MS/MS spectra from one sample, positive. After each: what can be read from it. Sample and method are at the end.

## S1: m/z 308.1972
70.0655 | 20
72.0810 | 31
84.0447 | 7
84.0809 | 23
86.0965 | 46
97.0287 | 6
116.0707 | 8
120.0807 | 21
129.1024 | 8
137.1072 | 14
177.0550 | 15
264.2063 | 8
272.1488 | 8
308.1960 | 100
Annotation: Ion C16H26N3O3+, likely [M+H]+ of C16H25N3O3; structure open. Likely class: Carboxylic acids and derivatives. Observed at 1.1 min.
Assigned peaks: 70.0655 = C4H8N+; 72.0810 = C4H10N+; 84.0447 = C4H6NO+; 84.0809 = C5H10N+; 86.0965 = C5H12N+; 97.0287 = C5H5O2+; 116.0707 = C5H10NO2+; 120.0807 = C8H10N+; 129.1024 = C6H13N2O+; 137.1072 = C8H13N2+; 177.0550 = C10H9O3+; 264.2063 = C15H26N3O+ (CO2 lost); 308.1960 = C16H26N3O3+ precursor

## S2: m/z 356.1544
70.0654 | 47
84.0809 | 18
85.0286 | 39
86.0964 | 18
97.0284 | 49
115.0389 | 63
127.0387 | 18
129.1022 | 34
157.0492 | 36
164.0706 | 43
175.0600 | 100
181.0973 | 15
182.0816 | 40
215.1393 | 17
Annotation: Ion formula C13H26NO10+; adduct and structure open. This scan alone may not settle the call. Observed at 0.7 min.
Assigned peaks: 85.0286 = C4H5O2+; 97.0284 = C5H5O2+; 115.0389 = C5H7O3+; 127.0387 = C6H7O3+; 157.0492 = C7H9O4+; 164.0706 = C9H10NO2+; 175.0600 = C7H11O5+; 182.0816 = C9H12NO3+

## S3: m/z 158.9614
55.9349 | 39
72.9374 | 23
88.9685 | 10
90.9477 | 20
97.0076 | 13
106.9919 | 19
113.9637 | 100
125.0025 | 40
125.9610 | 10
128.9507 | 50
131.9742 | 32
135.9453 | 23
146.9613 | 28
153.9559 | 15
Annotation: Likely inorganic or metal-containing ion. Observed at 0.8 min.

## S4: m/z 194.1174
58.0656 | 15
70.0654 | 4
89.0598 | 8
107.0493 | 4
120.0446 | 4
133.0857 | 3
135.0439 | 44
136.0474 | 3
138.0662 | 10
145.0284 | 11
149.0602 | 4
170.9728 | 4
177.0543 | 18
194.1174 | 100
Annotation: Ion formula probably C11H16NO2+. Observed at 0.8 min.
Assigned peaks: 58.0656 = C3H8N+; 70.0654 = C4H8N+; 107.0493 = C7H7O+ (C4H9NO lost); 120.0446 = C7H6NO+ (C4H10O lost); 135.0439 = C8H7O2+ (C3H9N lost); 149.0602 = C9H9O2+ (C2H7N lost); 194.1174 = C11H16NO2+ precursor
Chance of each structure for C11H16NO2 [M]+: (4-carboxyphenyl)methyl-trimethylazanium, C[N+](C)(C)Cc1ccc(C(=O)O)cc1: 16%; something else: 84%

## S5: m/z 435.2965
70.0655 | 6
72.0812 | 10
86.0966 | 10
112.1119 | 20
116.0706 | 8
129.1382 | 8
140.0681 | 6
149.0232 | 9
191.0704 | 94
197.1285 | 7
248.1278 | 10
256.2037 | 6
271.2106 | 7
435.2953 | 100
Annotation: Ranked ion formulas (unconfirmed): C23H39N4O4+ 0.41. Fragments with one fitting formula: 129.1382 C7H17N2+, 116.0706 C5H10NO2+, 112.1119 C7H14N+, 86.0966 C5H12N+, 72.0812 C4H10N+, 70.0655 C4H8N+. Observed at 0.9 min.

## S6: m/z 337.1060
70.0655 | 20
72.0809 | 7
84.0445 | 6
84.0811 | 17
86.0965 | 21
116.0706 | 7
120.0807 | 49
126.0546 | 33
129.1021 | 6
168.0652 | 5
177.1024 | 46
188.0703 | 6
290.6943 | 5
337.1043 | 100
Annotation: Ion formula probably C15H18ClN4O3+. Observed at 0.8 min.
Assigned peaks: 70.0655 = C4H8N+; 72.0809 = C4H10N+; 84.0445 = C4H6NO+; 84.0811 = C5H10N+; 86.0965 = C5H12N+; 116.0706 = C5H10NO2+; 120.0807 = C8H10N+; 126.0546 = C6H8NO2+; 129.1021 = C6H13N2O+; 168.0652 = C8H10NO3+; 177.1024 = C10H13N2O+; 188.0703 = C11H10NO2+; 337.1043 = C15H18ClN4O3+ precursor

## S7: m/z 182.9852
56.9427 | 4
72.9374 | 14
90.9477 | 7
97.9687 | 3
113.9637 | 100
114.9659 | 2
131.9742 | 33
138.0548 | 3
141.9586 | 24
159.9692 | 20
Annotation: Likely inorganic or metal-containing ion. Observed at 0.8 min.

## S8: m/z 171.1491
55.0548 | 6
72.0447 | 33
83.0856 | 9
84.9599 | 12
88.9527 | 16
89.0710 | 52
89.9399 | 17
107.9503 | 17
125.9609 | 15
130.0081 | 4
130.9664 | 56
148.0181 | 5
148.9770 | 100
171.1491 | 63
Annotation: Ion formula probably C9H19N2O+. Some main peaks are unassigned, so the spectrum may be mixed. Observed at 1.0 min.

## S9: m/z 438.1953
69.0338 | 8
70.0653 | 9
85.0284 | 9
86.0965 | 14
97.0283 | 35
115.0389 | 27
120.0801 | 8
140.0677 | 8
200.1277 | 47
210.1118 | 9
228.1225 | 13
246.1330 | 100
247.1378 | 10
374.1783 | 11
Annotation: Mass differences fit CH2O2 + H2O to 374.1783. Fragments with one fitting formula: 120.0801 C8H10N+, 115.0389 C5H7O3+, 97.0283 C5H5O2+, 86.0965 C5H12N+, 85.0284 C4H5O2+, 70.0653 C4H8N+, 69.0338 C4H5O+. Observed at 0.9 min.

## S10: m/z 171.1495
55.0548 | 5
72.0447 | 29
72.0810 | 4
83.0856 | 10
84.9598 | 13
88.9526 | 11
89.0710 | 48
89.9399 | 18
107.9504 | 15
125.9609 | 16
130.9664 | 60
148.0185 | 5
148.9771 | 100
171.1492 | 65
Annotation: Ion formula probably C9H19N2O+. Some main peaks are unassigned, so the spectrum may be mixed. Observed at 0.8 min.

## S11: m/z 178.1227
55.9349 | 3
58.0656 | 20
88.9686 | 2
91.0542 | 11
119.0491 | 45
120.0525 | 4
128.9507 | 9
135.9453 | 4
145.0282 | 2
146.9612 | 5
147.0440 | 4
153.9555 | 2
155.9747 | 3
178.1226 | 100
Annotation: Likely trimethyl(phenacyl)azanium, C[N+](C)(C)CC(=O)c1ccccc1 (C11H16NO, [M]+). Observed at 0.9 min.
Assigned peaks: 58.0656 = C3H8N+ dimethyliminium; 91.0542 = C7H7+ (C4H9NO lost); 119.0491 = C8H7O+ from *CC(=O)c1ccccc1; 178.1226 = C11H16NO+ precursor
Chance of each structure for C11H16NO [M]+: trimethyl(phenacyl)azanium, C[N+](C)(C)CC(=O)c1ccccc1: 76%; something else: 24%

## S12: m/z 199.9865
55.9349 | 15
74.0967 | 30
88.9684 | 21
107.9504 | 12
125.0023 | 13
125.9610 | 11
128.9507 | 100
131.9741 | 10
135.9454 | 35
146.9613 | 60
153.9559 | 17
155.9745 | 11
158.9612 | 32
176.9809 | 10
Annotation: Likely inorganic or metal-containing ion. Observed at 0.7 min.

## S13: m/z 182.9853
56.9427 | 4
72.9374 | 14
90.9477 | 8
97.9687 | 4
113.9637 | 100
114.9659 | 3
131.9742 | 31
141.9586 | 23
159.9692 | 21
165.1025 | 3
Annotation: Likely inorganic or metal-containing ion. Observed at 1.0 min.

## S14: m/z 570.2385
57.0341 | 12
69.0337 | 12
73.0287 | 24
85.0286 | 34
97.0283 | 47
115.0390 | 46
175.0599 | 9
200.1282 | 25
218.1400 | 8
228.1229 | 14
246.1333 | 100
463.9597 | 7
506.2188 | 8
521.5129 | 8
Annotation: Ion C23H40NO15+, likely [M+H]+ of C23H39NO15; structure open. Observed at 0.9 min.
Assigned peaks: 57.0341 = C3H5O+; 69.0337 = C4H5O+; 73.0287 = C3H5O2+; 85.0286 = C4H5O2+; 97.0283 = C5H5O2+; 115.0390 = C5H7O3+; 175.0599 = C7H11O5+; 200.1282 = C10H18NO3+; 228.1229 = C11H18NO4+; 246.1333 = C11H20NO5+

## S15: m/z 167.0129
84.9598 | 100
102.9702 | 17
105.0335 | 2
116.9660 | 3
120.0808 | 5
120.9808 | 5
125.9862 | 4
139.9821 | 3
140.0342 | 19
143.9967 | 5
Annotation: Probably not a sample metabolite as such: calcium adduct ion, CaC5H7N2O2+. Observed at 0.9 min.

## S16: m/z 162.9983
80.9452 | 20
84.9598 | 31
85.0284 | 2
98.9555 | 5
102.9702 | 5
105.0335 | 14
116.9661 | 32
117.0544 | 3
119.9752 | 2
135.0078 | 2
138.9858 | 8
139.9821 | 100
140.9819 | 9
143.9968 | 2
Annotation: Likely inorganic or metal-containing ion. This scan alone may not settle the call. Observed at 0.9 min.

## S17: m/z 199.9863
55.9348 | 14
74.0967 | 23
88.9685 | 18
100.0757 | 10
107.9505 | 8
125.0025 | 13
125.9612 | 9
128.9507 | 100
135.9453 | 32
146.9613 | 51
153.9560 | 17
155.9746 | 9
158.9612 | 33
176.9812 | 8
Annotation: Likely inorganic or metal-containing ion. Observed at 1.1 min.

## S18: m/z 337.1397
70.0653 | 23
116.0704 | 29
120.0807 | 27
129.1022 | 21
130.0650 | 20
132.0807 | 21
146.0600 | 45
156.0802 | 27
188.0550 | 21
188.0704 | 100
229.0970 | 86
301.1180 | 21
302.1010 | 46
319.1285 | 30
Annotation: Ion C16H21N2O6+, likely [M+H]+ of C16H20N2O6; structure open. This scan alone may not settle the call. Observed at 1.0 min.
Assigned peaks: 70.0653 = C4H8N+; 116.0704 = C5H10NO2+; 120.0807 = C8H10N+; 129.1022 = C6H13N2O+; 130.0650 = C9H8N+; 132.0807 = C9H10N+; 146.0600 = C9H8NO+; 156.0802 = C11H10N+; 188.0550 = C7H10NO5+; 188.0704 = C11H10NO2+; 229.0970 = C13H13N2O2+; 301.1180 = C16H17N2O4+ (2 H2O lost); 302.1010 = C16H16NO5+ (H2O + NH3 lost); 319.1285 = C16H19N2O5+ (H2O lost)

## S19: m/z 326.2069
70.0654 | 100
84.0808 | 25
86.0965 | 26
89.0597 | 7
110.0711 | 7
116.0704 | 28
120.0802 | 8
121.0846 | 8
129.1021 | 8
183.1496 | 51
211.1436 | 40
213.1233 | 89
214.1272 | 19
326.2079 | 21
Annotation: Tentatively Ile-Pro-Pro, CCC(C)C(N)C(=O)N1CCCC1C(=O)N1CCCC1C(=O)O or a related isomer (C16H27N3O4, [M+H]+). Likely class: Polypeptides. Observed at 0.9 min.
Assigned peaks: 70.0654 = C4H8N+; 84.0808 = C5H10N+; 86.0965 = C5H12N+; 110.0711 = C5H8N3+; 116.0704 = C5H10NO2+; 120.0802 = C8H10N+; 129.1021 = C6H13N2O+; 183.1496 = C10H19N2O+; 211.1436 = C11H19N2O2+; 213.1233 = C10H17N2O3+; 326.2079 = C16H28N3O4+ precursor
Chance of each structure for C16H27N3O4 [M+H]+: Ile-Pro-Pro, CCC(C)C(N)C(=O)N1CCCC1C(=O)N1CCCC1C(=O)O: 55%; Leu-Pro-Pro, CC(C)CC(N)C(=O)N1CCCC1C(=O)N1CCCC1C(=O)O: 13%; something else: 32%

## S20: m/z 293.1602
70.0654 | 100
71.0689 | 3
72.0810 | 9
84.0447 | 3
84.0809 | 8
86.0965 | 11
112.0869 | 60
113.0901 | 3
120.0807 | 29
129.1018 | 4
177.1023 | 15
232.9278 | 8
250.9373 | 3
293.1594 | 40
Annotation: Ranked ion formulas (unconfirmed): C14H21N4O3+ 0.89. The first would be C14H20N4O3 as [M+H]+. Assuming C14H21N4O3+: main product ions: 177.1023 C10H13N2O+, 129.1018 C6H13N2O+, 120.0807 C8H10N+, 112.0869 C5H10N3+, 86.0965 C5H12N+, 84.0809 C5H10N+, 72.0810 C4H10N+, 70.0654 C4H8N+. Observed at 1.0 min.

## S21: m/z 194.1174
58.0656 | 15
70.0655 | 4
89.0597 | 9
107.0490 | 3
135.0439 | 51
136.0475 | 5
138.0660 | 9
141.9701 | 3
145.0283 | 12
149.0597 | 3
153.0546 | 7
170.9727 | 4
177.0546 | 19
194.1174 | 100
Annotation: Ion formula probably C11H16NO2+. Observed at 1.0 min.
Assigned peaks: 58.0656 = C3H8N+; 70.0655 = C4H8N+; 107.0490 = C7H7O+ (C4H9NO lost); 135.0439 = C8H7O2+ (C3H9N lost); 149.0597 = C9H9O2+ (C2H7N lost); 194.1174 = C11H16NO2+ precursor
Chance of each structure for C11H16NO2 [M]+: (4-carboxyphenyl)methyl-trimethylazanium, C[N+](C)(C)Cc1ccc(C(=O)O)cc1: 16%; something else: 84%

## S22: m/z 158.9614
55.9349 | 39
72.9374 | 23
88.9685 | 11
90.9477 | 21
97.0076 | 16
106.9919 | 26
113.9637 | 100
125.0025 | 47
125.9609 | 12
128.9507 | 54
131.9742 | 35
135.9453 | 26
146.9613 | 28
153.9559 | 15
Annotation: Likely inorganic or metal-containing ion. Observed at 1.1 min.

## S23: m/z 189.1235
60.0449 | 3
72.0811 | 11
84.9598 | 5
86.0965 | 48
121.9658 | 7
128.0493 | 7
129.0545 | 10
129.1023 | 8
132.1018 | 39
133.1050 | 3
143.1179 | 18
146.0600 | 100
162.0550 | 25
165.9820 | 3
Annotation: Ion C8H17N2O3+, likely [M+H]+ of C8H16N2O3; structure open. Observed at 0.7 min.

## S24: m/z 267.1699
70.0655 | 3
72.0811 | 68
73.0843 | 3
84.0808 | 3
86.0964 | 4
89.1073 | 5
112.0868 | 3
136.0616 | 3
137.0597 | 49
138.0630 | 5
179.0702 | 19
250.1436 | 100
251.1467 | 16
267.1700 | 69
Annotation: Likely COc1cc(CCC(=O)NCCCCN)ccc1O (C14H22N2O3, [M+H]+). Observed at 0.9 min.
Assigned peaks: 72.0811 = C4H10N+ from *CCCCN; 89.1073 = C4H13N2+ from *NCCCCN; 137.0597 = C8H9O2+ from *Cc1ccc(O)c(OC)c1; 179.0702 = C10H11O3+ from *C(=O)CCc1ccc(O)c(OC)c1; 250.1436 = C14H20NO3+ (NH3 lost); 267.1700 = C14H23N2O3+ precursor
Chance of each structure for C14H22N2O3 [M+H]+: COc1cc(CCC(=O)NCCCCN)ccc1O: 76%; something else: 24%

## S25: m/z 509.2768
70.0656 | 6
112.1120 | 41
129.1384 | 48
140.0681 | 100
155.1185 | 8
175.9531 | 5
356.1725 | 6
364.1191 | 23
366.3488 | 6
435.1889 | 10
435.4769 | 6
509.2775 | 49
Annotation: Ion C28H37N4O5+, likely [M+H]+ of C28H36N4O5; structure open. This scan alone may not settle the call. Observed at 1.0 min.
Assigned peaks: 70.0656 = C4H8N+; 112.1120 = C7H14N+; 129.1384 = C7H17N2+; 155.1185 = C8H15N2O+; 364.1191 = C21H18NO5+; 509.2775 = C28H37N4O5+ precursor

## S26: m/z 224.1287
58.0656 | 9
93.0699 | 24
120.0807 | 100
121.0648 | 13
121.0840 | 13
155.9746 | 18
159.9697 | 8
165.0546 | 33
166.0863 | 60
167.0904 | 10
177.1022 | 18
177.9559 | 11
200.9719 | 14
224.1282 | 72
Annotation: Ion formula C12H18NO3+; adduct and structure open. This scan alone may not settle the call. Observed at 0.9 min.
Assigned peaks: 58.0656 = C3H8N+; 93.0699 = C7H9+; 120.0807 = C8H10N+; 121.0648 = C8H9O+; 165.0546 = C9H9O3+ (C3H9N lost); 166.0863 = C9H12NO2+ (C3H6O lost); 224.1282 = C12H18NO3+ precursor

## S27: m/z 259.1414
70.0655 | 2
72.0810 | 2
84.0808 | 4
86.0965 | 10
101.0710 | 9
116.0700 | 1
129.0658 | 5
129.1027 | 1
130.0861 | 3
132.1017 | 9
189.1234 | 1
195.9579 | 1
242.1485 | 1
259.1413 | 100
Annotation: Fragments with one fitting formula: 129.1027 C6H13N2O+, 129.0658 C5H9N2O2+, 116.0700 C5H10NO2+, 101.0710 C4H9N2O+, 86.0965 C5H12N+, 84.0808 C5H10N+, 72.0810 C4H10N+, 70.0655 C4H8N+. Commonly read as 86.0965 (leucine or isoleucine immonium), 84.0808 (lysine or pipecolate immonium), 70.0655 (proline immonium), though other structures fit. Observed at 0.8 min.

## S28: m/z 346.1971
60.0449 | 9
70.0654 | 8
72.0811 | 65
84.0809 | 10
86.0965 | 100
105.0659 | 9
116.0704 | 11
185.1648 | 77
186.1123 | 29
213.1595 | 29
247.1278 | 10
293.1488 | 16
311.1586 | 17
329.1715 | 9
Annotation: Ion C15H28N3O6+, likely [M+H]+ of C15H27N3O6; structure open. Observed at 0.7 min.
Assigned peaks: 60.0449 = C2H6NO+; 70.0654 = C4H8N+; 72.0811 = C4H10N+; 84.0809 = C5H10N+; 86.0965 = C5H12N+; 105.0659 = C3H9N2O2+; 116.0704 = C5H10NO2+; 185.1648 = C10H21N2O+; 186.1123 = C9H16NO3+; 213.1595 = C11H21N2O2+; 247.1278 = C10H19N2O5+ (C5H9NO lost); 293.1488 = C15H21N2O4+ (2 H2O + NH3 lost); 329.1715 = C15H25N2O6+ (NH3 lost)
Chance of each structure for C15H27N3O6 [M+H]+: Val-Leu-Asp, CC(C)CC(NC(=O)C(N)C(C)C)C(=O)NC(CC(=O)O)C(=O)O: 11%; Val-Ile-Asp, CCC(C)C(NC(=O)C(N)C(C)C)C(=O)NC(CC(=O)O)C(=O)O: 5%; Leu-Val-Asp, CC(C)CC(N)C(=O)NC(C(=O)NC(CC(=O)O)C(=O)O)C(C)C: 3%; something else: 81%

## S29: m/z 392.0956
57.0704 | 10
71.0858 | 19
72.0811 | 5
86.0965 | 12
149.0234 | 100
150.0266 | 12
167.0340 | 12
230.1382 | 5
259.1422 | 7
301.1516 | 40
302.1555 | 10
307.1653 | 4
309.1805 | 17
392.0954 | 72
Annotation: Fragments with one fitting formula: 86.0965 C5H12N+, 71.0858 C5H11+, 57.0704 C4H9+. Observed at 1.0 min.

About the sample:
Species: Mus musculus
Mass spectrometer: Q Exactive
Method: C18 UHPLC, Q Exactive, positive mode
Strain: C57BL/6N
Material: feces
Title: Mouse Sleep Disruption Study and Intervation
Tags: Sleep Disruption
